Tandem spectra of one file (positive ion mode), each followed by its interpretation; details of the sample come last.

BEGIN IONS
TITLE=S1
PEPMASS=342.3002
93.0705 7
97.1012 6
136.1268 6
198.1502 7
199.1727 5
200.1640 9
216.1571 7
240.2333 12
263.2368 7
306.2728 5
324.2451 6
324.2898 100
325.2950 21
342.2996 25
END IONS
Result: Likely the lipid NAE 18:1;O (C20H39NO3, [M+H]+). tR 372 s.
Fragment ions: 93.0705: C7H9+ | 97.1012: C7H13+ | 198.1502: C11H20NO2+ | 200.1640: C11H22NO2+ | 240.2333: C15H30NO+ | 263.2368: C18H31O+ loss of C2H9NO2 | 324.2898: C20H38NO2+ loss of H2O | 342.2996: precursor

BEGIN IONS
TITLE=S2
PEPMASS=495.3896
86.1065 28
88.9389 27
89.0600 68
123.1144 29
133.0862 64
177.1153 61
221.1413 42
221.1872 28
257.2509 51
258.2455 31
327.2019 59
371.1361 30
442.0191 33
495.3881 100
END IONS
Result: Ion formula probably C26H55O8+. This scan alone may not settle the call. Some main peaks are unassigned, so the spectrum may be mixed. tR 379 s.

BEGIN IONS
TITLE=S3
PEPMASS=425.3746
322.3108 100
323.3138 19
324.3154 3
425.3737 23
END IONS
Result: Tentatively CCCCCCCCC=CCCCCCCCC(=O)NCCC[N+](C)(C)CC(=O)[O-] or a related isomer (C25H48N2O3, [M+H]+). tR 379 s.
Fragment ions: 322.3108: C21H40NO+ | 425.3737: precursor
Chance of each structure for C25H48N2O3 [M+H]+: CCCCCCCCC=CCCCCCCCC(=O)NCCC[N+](C)(C)CC(=O)[O-] (69%) | something else (31%)

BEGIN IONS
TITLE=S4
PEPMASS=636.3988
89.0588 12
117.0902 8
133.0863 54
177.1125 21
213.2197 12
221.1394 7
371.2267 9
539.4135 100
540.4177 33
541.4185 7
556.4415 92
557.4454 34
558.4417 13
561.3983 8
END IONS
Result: Ion C28H62NO12S+, likely [M+NH4]+ of C28H58O12S; structure open. tR 382 s.
Fragment ions: 89.0588: C4H9O2+ | 117.0902: C6H13O2+ | 133.0863: C6H13O3+ | 177.1125: C8H17O4+ | 213.2197: C14H29O+ | 221.1394: C10H21O5+ | 371.2267: C16H35O9+ | 539.4135: C28H59O9+ loss of H3NO3S
Chance of each structure for C28H58O12S [M+NH4]+: CCCCCCCCCCCCOCCOCCOCCOCCOCCOCCOCCOCCOS(=O)(=O)O (52%) | something else (48%)

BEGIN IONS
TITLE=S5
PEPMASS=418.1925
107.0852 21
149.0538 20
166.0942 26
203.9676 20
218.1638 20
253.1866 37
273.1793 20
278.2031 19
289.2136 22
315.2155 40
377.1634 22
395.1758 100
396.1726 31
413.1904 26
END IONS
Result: Low-mass fragments fit 107.0852 C8H11+. No formula scored well. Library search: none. tR 395 s.

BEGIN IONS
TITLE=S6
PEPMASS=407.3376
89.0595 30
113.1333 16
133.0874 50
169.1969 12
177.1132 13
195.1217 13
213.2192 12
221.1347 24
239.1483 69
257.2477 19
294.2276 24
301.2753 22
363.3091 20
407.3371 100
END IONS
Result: [M+H]+ of C22H46O6; probably Laureth-5, CCCCCCCCCCCCOCCOCCOCCOCCOCCO or a near isomer. tR 417 s.

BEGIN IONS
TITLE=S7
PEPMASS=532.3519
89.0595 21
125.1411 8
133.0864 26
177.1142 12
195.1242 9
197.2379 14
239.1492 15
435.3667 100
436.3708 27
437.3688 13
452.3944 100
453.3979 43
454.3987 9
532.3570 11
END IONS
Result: Ion C24H54NO9S+, likely [M+NH4]+ of C24H50O9S; structure open. tR 420 s.

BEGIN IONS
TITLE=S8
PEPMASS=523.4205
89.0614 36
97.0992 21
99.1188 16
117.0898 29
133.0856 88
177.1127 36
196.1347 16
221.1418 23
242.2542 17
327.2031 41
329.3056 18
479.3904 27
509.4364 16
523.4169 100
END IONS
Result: Ion formula probably C28H59O8+. tR 427 s.

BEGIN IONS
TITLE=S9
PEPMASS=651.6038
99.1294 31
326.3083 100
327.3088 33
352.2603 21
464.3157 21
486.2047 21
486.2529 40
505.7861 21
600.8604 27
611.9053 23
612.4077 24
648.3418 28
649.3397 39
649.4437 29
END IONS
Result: Ion formula probably C40H79N2O4+. Some main peaks are unassigned, so the spectrum may be mixed. tR 434 s.

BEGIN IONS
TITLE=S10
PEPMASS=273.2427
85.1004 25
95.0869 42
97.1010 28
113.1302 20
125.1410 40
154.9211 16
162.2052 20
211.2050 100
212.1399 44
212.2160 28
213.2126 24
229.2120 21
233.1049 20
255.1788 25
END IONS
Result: Ion C16H33O3+, likely [M+H]+ of C16H32O3; structure open. tR 439 s.

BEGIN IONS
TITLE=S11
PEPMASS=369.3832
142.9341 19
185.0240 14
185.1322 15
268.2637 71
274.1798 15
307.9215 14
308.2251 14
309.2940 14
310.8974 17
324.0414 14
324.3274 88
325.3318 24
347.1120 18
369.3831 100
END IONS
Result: Ion formula probably C23H49N2O+. tR 442 s.

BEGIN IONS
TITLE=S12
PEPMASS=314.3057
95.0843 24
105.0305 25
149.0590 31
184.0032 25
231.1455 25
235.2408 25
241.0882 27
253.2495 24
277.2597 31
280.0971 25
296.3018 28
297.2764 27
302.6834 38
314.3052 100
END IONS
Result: Ion formula probably C19H40NO2+. Some main peaks are unassigned, so the spectrum may be mixed. tR 442 s.

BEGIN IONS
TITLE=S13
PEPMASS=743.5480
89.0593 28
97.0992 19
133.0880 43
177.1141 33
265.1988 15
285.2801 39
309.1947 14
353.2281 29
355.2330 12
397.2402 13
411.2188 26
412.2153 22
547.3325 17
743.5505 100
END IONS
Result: Low-mass fragments fit 89.0593 C4H9O2+. Commonly read as 89.0593 (polyethylene glycol unit), though other structures fit. No formula scored well. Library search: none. tR 449 s.

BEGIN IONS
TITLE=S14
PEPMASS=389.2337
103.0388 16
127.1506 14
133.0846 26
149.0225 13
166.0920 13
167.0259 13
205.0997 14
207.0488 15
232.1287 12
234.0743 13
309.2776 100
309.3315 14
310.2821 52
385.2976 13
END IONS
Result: Mass differences fit SO3 to 309.2776. Low-mass fragments fit 103.0388 C4H7O3+. No formula scored well. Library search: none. tR 449 s.

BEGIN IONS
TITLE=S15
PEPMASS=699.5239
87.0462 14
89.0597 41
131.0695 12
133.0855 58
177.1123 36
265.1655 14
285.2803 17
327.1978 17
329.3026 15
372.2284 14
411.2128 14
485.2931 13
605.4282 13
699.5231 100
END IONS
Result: Low-mass fragments fit 89.0597 C4H9O2+. Commonly read as 89.0597 (polyethylene glycol unit), though other structures fit. No formula scored well. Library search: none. tR 450 s.

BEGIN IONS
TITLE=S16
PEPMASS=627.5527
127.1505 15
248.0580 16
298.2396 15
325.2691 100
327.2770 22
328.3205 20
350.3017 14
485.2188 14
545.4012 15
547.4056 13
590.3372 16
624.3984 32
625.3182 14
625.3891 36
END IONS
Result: The ion is C36H76NaO6+. Another ion of the same compound would help confirm this. Some main peaks are unassigned, so the spectrum may be mixed. tR 463 s.

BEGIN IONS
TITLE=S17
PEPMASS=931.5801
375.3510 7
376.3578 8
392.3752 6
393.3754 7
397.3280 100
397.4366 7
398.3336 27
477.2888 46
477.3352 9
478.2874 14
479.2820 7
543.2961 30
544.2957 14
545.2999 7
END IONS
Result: Ion C44H92NaO14S2+, likely [2M+Na]+ of C22H46O7S; structure open. Another ion of the same compound would help confirm this. tR 470 s.
Fragment ions: 393.3754: C26H49O2+ | 397.4366: C27H57O+

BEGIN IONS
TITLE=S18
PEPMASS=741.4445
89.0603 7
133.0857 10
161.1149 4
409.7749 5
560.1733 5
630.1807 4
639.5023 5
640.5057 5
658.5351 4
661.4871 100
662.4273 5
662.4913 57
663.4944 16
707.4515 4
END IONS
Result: Mass differences fit SO3 to 661.4871. Low-mass fragments fit 89.0603 C4H9O2+. No formula scored well. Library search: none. tR 488 s.

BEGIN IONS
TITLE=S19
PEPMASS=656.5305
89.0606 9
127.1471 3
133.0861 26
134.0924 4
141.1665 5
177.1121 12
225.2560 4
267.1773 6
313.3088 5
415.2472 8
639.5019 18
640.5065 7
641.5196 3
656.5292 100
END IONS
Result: Tentatively CCCCCCCCCCCCCCCCOCCOCCOCCOCCOCCOCCOCCOCCOCCO or a related isomer (C34H70O10, [M+NH4]+). Class: Organooxygen compounds. tR 493 s.
Fragment ions: 127.1471: C9H19+ | 225.2560: C16H33+ | 313.3088: C20H41O2+ | 639.5019: C34H71O10+ loss of NH3 | 656.5292: precursor
Chance of each structure for C34H70O10 [M+NH4]+: CCCCCCCCCCCCCCCCOCCOCCOCCOCCOCCOCCOCCOCCOCCO (51%) | CCCCCCCCOCCOCCOCCOCCOCCOCCOCCOCCOCCOCCCCCCCC (5%) | CCCCCCCCCCOCCOCCOCCOCCOCCOCCOCCOCCOCCOCCCCCC (4%) | CCCCCCCCCCCCCCCCC(O)COCCOCCOCCOCCOCCOCCOCCOCCO (3%) | something else (37%)

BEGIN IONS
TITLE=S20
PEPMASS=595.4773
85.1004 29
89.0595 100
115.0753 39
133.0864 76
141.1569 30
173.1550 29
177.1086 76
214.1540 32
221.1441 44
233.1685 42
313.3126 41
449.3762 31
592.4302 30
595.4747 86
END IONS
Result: Ion formula probably C32H67O9+. Some main peaks are unassigned, so the spectrum may be mixed. tR 495 s.

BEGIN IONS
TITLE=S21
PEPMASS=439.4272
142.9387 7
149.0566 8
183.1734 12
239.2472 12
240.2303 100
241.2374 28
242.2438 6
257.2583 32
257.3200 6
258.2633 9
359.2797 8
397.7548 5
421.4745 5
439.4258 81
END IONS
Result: Ranked ion formulas (unconfirmed): C27H55N2O2+ (36% of fragment height). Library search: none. tR 504 s.

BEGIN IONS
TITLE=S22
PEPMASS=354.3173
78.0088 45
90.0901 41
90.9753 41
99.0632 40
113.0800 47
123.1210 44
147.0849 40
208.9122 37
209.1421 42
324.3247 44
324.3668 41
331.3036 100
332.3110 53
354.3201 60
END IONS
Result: Low-mass fragments fit 90.0901 C4H12NO+. No formula scored well. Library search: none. tR 506 s.

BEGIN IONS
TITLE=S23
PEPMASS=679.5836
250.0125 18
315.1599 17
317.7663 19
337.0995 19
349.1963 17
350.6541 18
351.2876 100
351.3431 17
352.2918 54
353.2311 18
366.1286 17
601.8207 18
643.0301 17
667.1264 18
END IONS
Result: Ion formula probably C40H80NaO6+. Another ion of the same compound would help confirm this. Some main peaks are unassigned, so the spectrum may be mixed. tR 516 s.

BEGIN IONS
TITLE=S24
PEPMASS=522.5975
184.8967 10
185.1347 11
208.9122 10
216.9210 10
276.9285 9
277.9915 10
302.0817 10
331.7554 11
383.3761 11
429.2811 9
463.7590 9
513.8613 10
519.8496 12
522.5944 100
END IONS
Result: Ion formula probably C36H76N+. tR 516 s.

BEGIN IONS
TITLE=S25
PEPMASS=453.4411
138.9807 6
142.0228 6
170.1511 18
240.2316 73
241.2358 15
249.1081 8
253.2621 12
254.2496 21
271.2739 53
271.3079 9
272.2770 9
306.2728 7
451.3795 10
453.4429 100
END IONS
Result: Ion C28H57N2O2+, likely [M+H]+ of C28H56N2O2; structure open. This scan alone may not settle the call. tR 525 s.
Fragment ions: 240.2316: C15H30NO+ | 253.2621: C16H33N2+ | 254.2496: C16H32NO+ | 271.2739: C16H35N2O+ | 453.4429: precursor
Chance of each structure for C28H56N2O2 [M+H]+: CCCCCCCCCCCC(=O)NCCCN(C)C(=O)CCCCCCCCCCC (in silico) (13%) | something else (87%)

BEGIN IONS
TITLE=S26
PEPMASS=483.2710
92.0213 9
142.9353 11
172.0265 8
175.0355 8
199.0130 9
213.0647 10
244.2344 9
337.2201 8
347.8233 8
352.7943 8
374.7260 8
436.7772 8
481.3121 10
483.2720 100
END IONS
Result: No formula scored well. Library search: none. tR 527 s.

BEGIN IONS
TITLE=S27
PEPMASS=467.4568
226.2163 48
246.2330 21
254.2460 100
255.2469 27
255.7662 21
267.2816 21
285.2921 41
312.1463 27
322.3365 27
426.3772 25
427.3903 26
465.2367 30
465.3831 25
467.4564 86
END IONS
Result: Ranked ion formulas (unconfirmed): C29H59N2O2+ (41% of fragment height). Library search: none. tR 540 s.

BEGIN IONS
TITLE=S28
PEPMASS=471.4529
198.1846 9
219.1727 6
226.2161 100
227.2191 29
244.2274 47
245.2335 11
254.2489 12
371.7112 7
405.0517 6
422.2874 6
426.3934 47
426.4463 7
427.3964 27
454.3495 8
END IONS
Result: Mass differences fit C2H7N to 426.3934. Ranked ion formulas (unconfirmed): C28H59N2O3+ (55% of fragment height). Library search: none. tR 542 s.

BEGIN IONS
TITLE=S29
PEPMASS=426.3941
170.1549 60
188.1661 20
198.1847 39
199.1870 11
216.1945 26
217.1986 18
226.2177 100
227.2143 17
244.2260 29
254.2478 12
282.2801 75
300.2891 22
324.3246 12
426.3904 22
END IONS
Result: Ion formula probably C26H52NO3+. tR 544 s.
Fragment ions: 170.1549: C10H20NO+ | 198.1847: C12H24NO+ | 216.1945: C12H26NO2+ | 226.2177: C14H28NO+ | 244.2260: C14H30NO2+ | 254.2478: C16H32NO+ | 282.2801: C18H36NO+ | 300.2891: C18H38NO2+ | 324.3246: C21H42NO+ | 426.3904: precursor

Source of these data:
Source given for the study: Homo sapiens
Mass spectrometer: maXis
Preparation in this study: Products extracted in 50:50 ethanol/water, dried, resuspended with internal standards (fluconazole, amitriptyline); UPLC C18 column, maXis Q-TOF, positive ESI, data-dependent MS/MS, m/z 80-2000.
Run details: material: personal beauty product; method: UPLC-Q-TOF maXis positive mode
Title: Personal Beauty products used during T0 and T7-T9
